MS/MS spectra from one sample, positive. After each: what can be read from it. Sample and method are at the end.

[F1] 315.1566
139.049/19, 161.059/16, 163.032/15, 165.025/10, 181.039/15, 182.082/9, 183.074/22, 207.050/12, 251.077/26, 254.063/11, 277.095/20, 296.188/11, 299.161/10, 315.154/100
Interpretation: Small ions: 139.049 C6H7N2O2+. No confident formula. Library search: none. RT = 2.6 min

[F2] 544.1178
89.059/20 (C4H9O2+), 92.050/20, 113.070/6 (C5H9N2O+), 133.084/31, 138.050/6, 152.069/15 (C8H10NO2+), 153.078/5, 177.112/11 (C8H17O4+), 184.042/32, 185.052/10, 368.086/100, 369.090/11, 542.298/4, 544.117/35 (precursor)
Interpretation: [M+H]+ of C22H23F2N3O9S; a weak lead is COc1ccnc(CSc2nc3cc(OC(F)F)ccc3n2C2OC(C(=O)O)C(O)C(O)C2O)c1OC or something close to it. RT = 2.6 min.
Structure candidates for C22H23F2N3O9S [M+H]+, most likely first: COc1ccnc(CSc2nc3cc(OC(F)F)ccc3n2C2OC(C(=O)O)C(O)C(O)C2O)c1OC 0.35 | COc1ccnc(CSc2nc3ccc(OC(F)F)cc3n2C2OC(C(=O)O)C(O)C(O)C2O)c1OC (in silico) 0.05 | other 0.60

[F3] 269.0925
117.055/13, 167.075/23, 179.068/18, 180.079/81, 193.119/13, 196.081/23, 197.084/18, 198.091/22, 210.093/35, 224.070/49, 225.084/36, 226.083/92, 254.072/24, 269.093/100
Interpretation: Neutral losses: CH3NO to 224.070. Small ions: 117.055 C5H9O3+. No confident formula. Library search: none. RT = 2.7 min

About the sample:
Acquired on: maXis
Method: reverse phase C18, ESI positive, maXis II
Run type: blank
Project: twin study
